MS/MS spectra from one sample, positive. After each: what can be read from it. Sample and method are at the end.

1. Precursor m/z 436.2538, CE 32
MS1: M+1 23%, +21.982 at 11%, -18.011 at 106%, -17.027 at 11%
# > 40 %
97.0646 [C6H9O+] / 99.0440 [C5H7O2+] / 113.0596 [C6H9O2+] / 436.2571 [C20H38NO9+ (precursor)]
# 10–40 %
55.0544 [C4H7+] / 57.0336 [C3H5O+] / 59.0493 [C3H7O+] / 67.0543 [C5H7+] / 69.0700 [C5H9+] / 71.0492 [C4H7O+] / 73.0649 [C4H9O+] / 85.0648 [C5H9O+] / 95.0856 [C7H11+] / 99.0806 [C6H11O+] / 101.0596 [C5H9O2+] / 109.0643 [C7H9O+] / 111.0802 [C7H11O+] / 115.0751 [C6H11O2+] / 123.0804 / 137.0956 [C9H13O+] / 139.0754 [C8H11O2+] / 141.0902 [C8H13O2+] / 157.0856 [C8H13O3+] / 215.9370
# ≤ 10 %
69.0334 [C4H5O+] / 74.0965 / 75.0445 [C3H7O2+] / 79.0543 [C6H7+] / 83.0489 [C5H7O+] / 91.0539 [C7H7+] / 95.0487 [C6H7O+] / 109.1009 [C8H13+] / 113.0956 [C7H13O+] / 115.1479 [C8H19+] / 121.1009 / 300.9766
Interpretation: Ion C20H38NO9+, likely [M+NH4]+ of C20H34O9; structure open. Estimated probability 0.83. Eluted at 805 s.

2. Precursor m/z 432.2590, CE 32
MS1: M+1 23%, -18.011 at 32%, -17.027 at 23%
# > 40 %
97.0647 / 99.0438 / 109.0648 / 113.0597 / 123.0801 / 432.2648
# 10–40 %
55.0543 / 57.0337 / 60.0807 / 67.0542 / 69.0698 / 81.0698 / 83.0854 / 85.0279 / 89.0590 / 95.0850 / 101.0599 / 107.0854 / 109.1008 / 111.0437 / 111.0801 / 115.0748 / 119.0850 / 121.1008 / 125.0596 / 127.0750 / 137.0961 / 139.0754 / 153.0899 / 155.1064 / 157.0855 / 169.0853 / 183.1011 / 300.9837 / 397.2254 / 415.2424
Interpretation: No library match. Ranked ion formulas (unconfirmed): C21H38NO8+ 0.63. If C21H38NO8+: fragment formulas: 183.1011 C10H15O3+, 169.0853 C9H13O3+, 157.0855 C8H13O3+, 155.1064 C9H15O2+, 153.0899 C9H13O2+, 139.0754 C8H11O2+, 137.0961 C9H13O+, 127.0750 C7H11O2+, 125.0596 C7H9O2+, 119.0850 C9H11+, 115.0748 C6H11O2+, 113.0597 C6H9O2+, 111.0801 C7H11O+, 111.0437 C6H7O2+, 109.1008 C8H13+, 109.0648 C7H9O+, 107.0854 C8H11+, 101.0599 C5H9O2+, 99.0438 C5H7O2+, 97.0647 C6H9O+, 95.0850 C7H11+, 89.0590 C4H9O2+, 85.0279 C4H5O2+, 83.0854 C6H11+, 81.0698 C6H9+, 69.0698 C5H9+, 67.0542 C5H7+, 57.0337 C3H5O+, 55.0543 C4H7+. Eluted at 805 s.

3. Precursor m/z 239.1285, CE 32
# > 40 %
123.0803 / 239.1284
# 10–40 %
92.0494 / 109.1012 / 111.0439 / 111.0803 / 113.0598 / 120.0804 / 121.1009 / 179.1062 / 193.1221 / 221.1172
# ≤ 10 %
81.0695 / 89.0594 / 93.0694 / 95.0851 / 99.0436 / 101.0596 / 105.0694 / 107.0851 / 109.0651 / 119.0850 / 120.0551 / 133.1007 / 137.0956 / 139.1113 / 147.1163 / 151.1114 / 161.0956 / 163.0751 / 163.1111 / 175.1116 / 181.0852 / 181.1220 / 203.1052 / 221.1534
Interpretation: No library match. No confident formula. Neutral losses: C2H4O2 to 179.1062. Low-mass fragments fit 147.1163 C11H15+, 133.1007 C10H13+, 120.0551 C6H6N3+, 119.0850 C9H11+, 109.1012 C8H13+, 109.0651 C7H9O+, 107.0851 C8H11+, 105.0694 C8H9+, 95.0851 C7H11+, 93.0694 C7H9+, 92.0494 C6H6N+, 89.0594 C4H9O2+, 81.0695 C6H9+. Commonly read as 89.0594 (polyethylene glycol unit), though other structures fit. The spectrum may be mixed. Eluted at 805 s.

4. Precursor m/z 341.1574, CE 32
# > 40 %
97.0647 [C6H9O+] / 341.1549 [C15H26NaO7+ (precursor)]
# 10–40 %
69.0699 [C5H9+] / 95.0851 [C7H11+] / 99.0442 [C5H7O2+] / 107.0855 [C8H11+] / 109.0644 [C7H9O+] / 109.1011 [C8H13+] / 111.0806 [C7H11O+] / 113.0595 [C6H9O2+] / 121.1010 / 123.0415 [C5H8NaO2+] / 123.0803 / 137.0579 [C6H10NaO2+] / 137.0959 [C9H13O+] / 139.0751 [C8H11O2+] / 141.0910 [C8H13O2+] / 169.0861 [C9H13O3+] / 209.0780 [C9H14NaO4+] / 323.1854
# ≤ 10 %
57.0700 [C4H9+] / 79.0543 [C6H7+] / 81.0699 [C6H9+] / 83.0850 [C6H11+] / 97.1009 [C7H13+] / 101.0596 [C5H9O2+] / 111.0439 [C6H7O2+] / 115.0753 [C6H11O2+] / 125.0592 [C7H9O2+] / 135.1165 [C10H15+] / 147.1161 [C11H15+] / 153.0905 [C9H13O2+] / 181.0842 [C8H14NaO3+] / 183.0627 [C7H12NaO4+] / 211.0942 [C9H16NaO4+] / 305.1733
Interpretation: Ion C15H26NaO7+, likely [M+Na]+ of C15H26O7; structure open. Estimated probability 0.73. The spectrum may be mixed. Eluted at 807 s.

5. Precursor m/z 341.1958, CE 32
# > 40 %
81.0699 [C6H9+] / 95.0854 [C7H11+] / 97.0647 [C6H9O+] / 99.0439 [C5H7O2+] / 109.0645 [C7H9O+] / 109.1010 [C8H13+] / 113.0593 [C6H9O2+] / 121.1010 / 123.0804 / 137.0575 / 137.0954 [C9H13O+] / 209.0784 / 341.1974 [C18H29O6+ (precursor)]
# 10–40 %
57.0701 [C4H9+] / 67.0543 [C5H7+] / 69.0699 [C5H9+] / 71.0855 [C5H11+] / 83.0853 [C6H11+] / 93.0696 [C7H9+] / 101.0598 [C5H9O2+] / 107.0855 [C8H11+] / 111.0433 [C6H7O2+] / 111.0804 [C7H11O+] / 115.0751 [C6H11O2+] / 123.0414 / 123.1165 / 125.0595 [C7H9O2+] / 139.0746 [C8H11O2+] / 169.0858 [C9H13O3+] / 181.0838 / 183.0627 / 211.0924 / 300.9874 / 305.1740 [C18H25O4+] / 323.1466 / 323.1848 [C18H27O5+]
Interpretation: Best ion formula, uncertain: C18H29O6+. This scan alone may not settle the call. Estimated probability 0.78. The spectrum may be mixed. Eluted at 808 s.

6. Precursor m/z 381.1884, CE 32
# > 40 %
381.1883 [C18H30NaO7+ (precursor)]
# 10–40 %
95.0853 [C7H11+] / 97.0646 [C6H9O+] / 123.0800
# ≤ 10 %
55.0545 [C4H7+] / 69.0699 [C5H9+] / 81.0701 [C6H9+] / 97.1020 [C7H13+] / 99.0443 [C5H7O2+] / 101.0598 [C5H9O2+] / 107.0857 [C8H11+] / 109.1012 [C8H13+] / 111.0439 [C6H7O2+] / 111.0803 [C7H11O+] / 113.0594 [C6H9O2+] / 115.0751 [C6H11O2+] / 121.1012 / 123.0416 [C5H8NaO2+] / 137.0574 [C6H10NaO2+] / 137.0961 [C9H13O+] / 139.0749 [C8H11O2+] / 179.1044 [C9H16NaO2+] / 193.0833 [C9H14NaO3+] / 209.0778 [C9H14NaO4+] / 217.2221 / 223.0941 [C10H16NaO4+] / 225.1118 [C12H17O4+] / 251.1245 [C12H20NaO4+] / 267.1212 / 293.1722
Interpretation: Ion C18H30NaO7+, likely [M+Na]+ of C18H30O7; structure open. Estimated probability 0.83. The spectrum may be mixed. Eluted at 809 s.

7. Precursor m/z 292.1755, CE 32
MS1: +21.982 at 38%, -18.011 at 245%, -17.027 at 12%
# > 40 %
97.0646 [C6H9O+] / 101.0594 [C5H9O2+] / 109.0646 [C7H9O+] / 115.0751 [C6H11O2+] / 131.0701 [C6H11O3+] / 169.0853 / 257.1371 [C13H21O5+]
# 10–40 %
55.0545 [C4H7+] / 59.0493 [C3H7O+] / 69.0698 [C5H9+] / 95.0851 [C7H11+] / 99.0439 [C5H7O2+] / 99.0806 [C6H11O+] / 107.0848 [C8H11+] / 109.1016 [C8H13+] / 111.0438 [C6H7O2+] / 111.0804 [C7H11O+] / 113.0596 [C6H9O2+] / 121.1012 / 123.0802 / 125.0597 [C7H9O2+] / 127.0750 [C7H11O2+] / 137.0954 [C9H13O+] / 139.0761 [C8H11O2+] / 157.0842 / 158.8473 / 162.8626 / 184.2130 / 211.1335 [C12H19O3+] / 232.1332 / 239.1273 [C13H19O4+] / 274.1811 / 275.1465
# ≤ 10 %
58.9910
Interpretation: Ion C13H26NO6+, likely [M+NH4]+ of C13H22O6; structure open. Estimated probability 0.77. Eluted at 812 s.

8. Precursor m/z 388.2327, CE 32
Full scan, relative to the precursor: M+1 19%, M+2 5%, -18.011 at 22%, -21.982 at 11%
# > 40 %
97.0645 [C6H9O+] / 99.0438 [C5H7O2+] / 109.0648 [C7H9O+] / 111.0799 [C7H11O+] / 113.0590 [C6H9O2+] / 123.0802 / 169.0852 [C9H13O3+]
# 10–40 %
55.0543 [C4H7+] / 57.0336 [C3H5O+] / 67.0541 [C5H7+] / 69.0697 [C5H9+] / 71.0490 [C4H7O+] / 81.0697 [C6H9+] / 83.0852 [C6H11+] / 93.0699 [C7H9+] / 95.0852 [C7H11+] / 99.0799 [C6H11O+] / 101.0597 [C5H9O2+] / 107.0854 [C8H11+] / 109.1007 [C8H13+] / 111.0435 [C6H7O2+] / 115.0749 [C6H11O2+] / 121.1008 / 123.1162 / 125.0594 [C7H9O2+] / 125.0957 [C8H13O+] / 127.0748 [C7H11O2+] / 137.0964 [C9H13O+] / 167.1062 [C10H15O2+] / 295.1509 / 300.9802 / 313.1628 [C16H25O6+] / 355.1733 / 355.2141 / 355.2831 / 373.1803
Interpretation: Best ion formula, uncertain: C19H34NO7+. This ion alone may not settle the call. Estimated probability 0.88. Eluted at 813 s.

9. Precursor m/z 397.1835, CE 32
# > 40 %
95.0851 [C7H11+] / 97.0648 [C6H9O+] / 123.0413 [C5H8NaO2+] / 123.0799 / 137.0575 [C6H10NaO2+] / 207.0987 [C10H16NaO3+] / 209.0782 [C9H14NaO4+] / 267.1209
# 10–40 %
50.0705 / 55.0542 [C4H7+] / 61.0108 / 67.0541 [C5H7+] / 81.0696 [C6H9+] / 99.0436 [C5H7O2+] / 109.0638 [C7H9O+] / 109.1004 [C8H13+] / 119.0848 [C9H11+] / 121.0624 [C6H10NaO+] / 121.1006 / 137.0959 [C9H13O+] / 139.0746 [C8H11O2+] / 142.0509 / 152.8078 / 169.0863 [C9H13O3+] / 195.0999 / 215.1795 [C16H23+] / 217.2211 / 301.0020 / 323.1486 [C17H23O6+]
Interpretation: Ion C18H30NaO8+, likely [M+Na]+ of C18H30O8; structure open. This scan alone may not settle the call. Estimated probability 0.86. The spectrum may be mixed. Eluted at 816 s.

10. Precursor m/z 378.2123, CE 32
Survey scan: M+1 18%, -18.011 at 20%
# > 40 %
99.0440 [C5H7O2+] / 378.2109 [C17H32NO8+ (precursor)]
# 10–40 %
55.0544 [C4H7+] / 57.0336 [C3H5O+] / 71.0491 [C4H7O+] / 85.0647 [C5H9O+] / 95.0855 [C7H11+] / 97.0647 [C6H9O+] / 101.0598 [C5H9O2+] / 111.0799 [C7H11O+] / 113.0597 [C6H9O2+] / 115.0751 [C6H11O2+] / 123.0801 / 131.0698 [C6H11O3+] / 141.0907 [C8H13O2+]
# ≤ 10 %
55.0179 [C3H3O+] / 59.0491 [C3H7O+] / 67.0541 [C5H7+] / 69.0333 [C4H5O+] / 69.0697 [C5H9+] / 73.0646 [C4H9O+] / 79.0540 [C6H7+] / 81.0695 [C6H9+] / 83.0488 [C5H7O+] / 85.0280 [C4H5O2+] / 87.0440 [C4H7O2+] / 93.0697 [C7H9+] / 95.0490 [C6H7O+] / 99.0797 [C6H11O+] / 109.0644 [C7H9O+] / 125.0590 [C7H9O2+] / 137.0961 [C9H13O+] / 142.0985 / 155.1061 [C9H15O2+] / 215.2124 / 248.1490 [C11H22NO5+]
Interpretation: Ion C17H32NO8+, likely [M+NH4]+ of C17H28O8; structure open. This scan alone may not settle the call. Estimated probability 0.72. Eluted at 818 s.
Ranked candidates for C17H28O8 [M+NH4]+: C(OCC(COCC1CO1)(COCC1CO1)COCC1CO1)C1CO1: 0.16; none of these: 0.84

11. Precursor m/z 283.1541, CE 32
# > 40 %
95.0854 [C7H11+] / 97.0649 [C6H9O+] / 123.0804 / 283.1520 [C15H23O5+ (precursor)]
# 10–40 %
67.0540 [C5H7+] / 81.0699 [C6H9+] / 93.0696 [C7H9+] / 99.0439 [C5H7O2+] / 101.0595 [C5H9O2+] / 107.0850 [C8H11+] / 109.0641 [C7H9O+] / 109.1010 [C8H13+] / 111.0439 [C6H7O2+] / 111.0802 [C7H11O+] / 113.0595 [C6H9O2+] / 115.0750 [C6H11O2+] / 119.0849 [C9H11+] / 121.1010 / 123.1163 / 125.0593 [C7H9O2+] / 133.1012 [C10H13+] / 135.1162 [C10H15+] / 137.0956 [C9H13O+] / 139.0744 [C8H11O2+] / 149.0954 [C10H13O+] / 167.0698 [C9H11O3+] / 169.0853 [C9H13O3+] / 177.1269 [C12H17O+] / 179.1062 [C11H15O2+] / 185.0797 [C9H13O4+] / 205.1208 [C13H17O2+] / 225.1117 [C12H17O4+] / 247.1689 / 265.1434 [C15H21O4+] / 265.1798 / 265.2153
Interpretation: Ion C15H23O5+, likely [M+H]+ of C15H22O5; structure open. Estimated probability 0.75. The spectrum may be mixed. Eluted at 824 s.
Ranked candidates for C15H22O5 [M+H]+: artemisinin, CC1CCC2C(C)C(=O)OC3OC4(C)CCC1C32OO4: 0.29; CC(C=CC1(O)C2(C)COC1(C)CC(O)C2)=CC(=O)O: 0.09; CC1CCC23OOC(C)(O2)C2OC3(C1)C(C)C(=O)C2C: 0.05; none of these: 0.57

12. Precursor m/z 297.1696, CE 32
# > 40 %
95.0854 [C7H11+] / 109.1009 [C8H13+] / 123.0803 / 279.2318 / 297.1690 [C16H25O5+ (precursor)]
# 10–40 %
67.0542 [C5H7+] / 69.0698 [C5H9+] / 71.0854 [C5H11+] / 79.0539 [C6H7+] / 81.0698 [C6H9+] / 83.0854 [C6H11+] / 93.0699 [C7H9+] / 97.0646 [C6H9O+] / 99.0439 [C5H7O2+] / 101.0596 [C5H9O2+] / 107.0854 [C8H11+] / 109.0646 [C7H9O+] / 111.0440 [C6H7O2+] / 111.0806 [C7H11O+] / 113.0597 [C6H9O2+] / 119.0856 [C9H11+] / 121.1008 / 123.1169 / 125.0594 [C7H9O2+] / 133.1009 [C10H13+] / 135.1166 [C10H15+] / 137.0961 [C9H13O+] / 139.0745 [C8H11O2+] / 169.0856 [C9H13O3+] / 233.2264 / 243.2091 / 251.1632 [C15H23O3+] / 261.1465 [C16H21O3+] / 261.2209 / 279.1582 [C16H23O4+] / 279.1949
Interpretation: Best ion formula, uncertain: C16H25O5+. Estimated probability 0.81. The spectrum may be mixed. Eluted at 825 s.

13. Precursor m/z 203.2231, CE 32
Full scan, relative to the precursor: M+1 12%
# > 40 %
112.1118 / 129.1383 [C7H17N2+]
# 10–40 %
203.2219 [C10H27N4+ (precursor)]
# ≤ 10 %
58.0652 [C3H8N+] / 72.0807 / 84.0807 [C5H10N+] / 129.1612 / 142.1588 / 143.1625
Interpretation: Ion C10H27N4+, likely [M+H]+ of C10H26N4; structure open. Class: Organonitrogen compounds. Estimated probability 1.00. Eluted at 827 s.
Ranked candidates for C10H26N4 [M+H]+: Spermine, NCCCNCCCCNCCCN: 0.30; none of these: 0.70

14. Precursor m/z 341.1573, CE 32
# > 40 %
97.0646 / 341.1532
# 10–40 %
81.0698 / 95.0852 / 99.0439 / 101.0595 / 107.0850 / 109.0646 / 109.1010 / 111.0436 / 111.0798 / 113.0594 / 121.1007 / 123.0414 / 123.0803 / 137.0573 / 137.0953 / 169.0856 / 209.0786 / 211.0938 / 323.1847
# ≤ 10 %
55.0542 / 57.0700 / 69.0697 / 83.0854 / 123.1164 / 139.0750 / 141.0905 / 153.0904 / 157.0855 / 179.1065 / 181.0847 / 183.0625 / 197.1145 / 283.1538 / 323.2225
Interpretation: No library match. Ranked ion formulas (unconfirmed): C15H26NaO7+ 0.19. Low-mass fragments fit 109.1010 C8H13+, 107.0850 C8H11+, 95.0852 C7H11+, 83.0854 C6H11+, 81.0698 C6H9+, 69.0697 C5H9+, 57.0700 C4H9+, 55.0542 C4H7+. The spectrum may be mixed. Eluted at 828 s.

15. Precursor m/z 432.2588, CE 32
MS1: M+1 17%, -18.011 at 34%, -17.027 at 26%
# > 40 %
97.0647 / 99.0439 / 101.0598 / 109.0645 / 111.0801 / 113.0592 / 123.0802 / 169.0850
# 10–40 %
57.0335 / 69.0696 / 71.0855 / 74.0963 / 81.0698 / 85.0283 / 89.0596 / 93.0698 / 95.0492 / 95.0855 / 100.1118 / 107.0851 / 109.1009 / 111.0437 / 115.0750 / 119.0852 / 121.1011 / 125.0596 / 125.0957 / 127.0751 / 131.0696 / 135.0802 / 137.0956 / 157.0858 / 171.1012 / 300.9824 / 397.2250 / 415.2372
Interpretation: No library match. Ranked ion formulas (unconfirmed): C21H38NO8+ 0.57. If C21H38NO8+: main product ions: 171.1012 C9H15O3+, 169.0850 C9H13O3+, 157.0858 C8H13O3+, 137.0956 C9H13O+, 135.0802 C9H11O+, 131.0696 C6H11O3+, 127.0751 C7H11O2+, 125.0957 C8H13O+, 125.0596 C7H9O2+, 119.0852 C9H11+, 115.0750 C6H11O2+, 113.0592 C6H9O2+, 111.0801 C7H11O+, 111.0437 C6H7O2+, 109.1009 C8H13+, 109.0645 C7H9O+, 107.0851 C8H11+, 101.0598 C5H9O2+, 99.0439 C5H7O2+, 97.0647 C6H9O+, 95.0855 C7H11+, 95.0492 C6H7O+, 93.0698 C7H9+, 89.0596 C4H9O2+, 85.0283 C4H5O2+, 81.0698 C6H9+, 71.0855 C5H11+, 69.0696 C5H9+, 57.0335 C3H5O+. Eluted at 833 s.

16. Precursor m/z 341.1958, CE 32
# > 40 %
95.0853 [C7H11+] / 97.0646 [C6H9O+] / 99.0444 [C5H7O2+] / 109.1013 [C8H13+] / 123.0803 / 209.0786 / 341.1970 [C18H29O6+ (precursor)]
# 10–40 %
57.0700 [C4H9+] / 69.0698 [C5H9+] / 81.0697 [C6H9+] / 93.0700 [C7H9+] / 99.0804 [C6H11O+] / 101.0596 [C5H9O2+] / 107.0853 [C8H11+] / 109.0649 [C7H9O+] / 111.0442 [C6H7O2+] / 111.0805 [C7H11O+] / 113.0598 [C6H9O2+] / 115.0750 [C6H11O2+] / 119.0853 [C9H11+] / 121.1011 / 123.0419 / 123.1166 / 125.0595 [C7H9O2+] / 137.0577 / 137.0961 [C9H13O+] / 139.0750 [C8H11O2+] / 139.1116 [C9H15O+] / 141.0906 [C8H13O2+] / 169.0860 [C9H13O3+] / 183.0627 / 211.0932 / 253.1412 / 300.9861 / 305.1753 [C18H25O4+] / 323.1863 [C18H27O5+]
Interpretation: Best ion formula, uncertain: C18H29O6+. This scan alone may not settle the call. Estimated probability 0.78. The spectrum may be mixed. Eluted at 836 s.

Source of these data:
Organism: Mus musculus
Instrument: Thermo Q Exactive HF hybrid Orbitrap
Sample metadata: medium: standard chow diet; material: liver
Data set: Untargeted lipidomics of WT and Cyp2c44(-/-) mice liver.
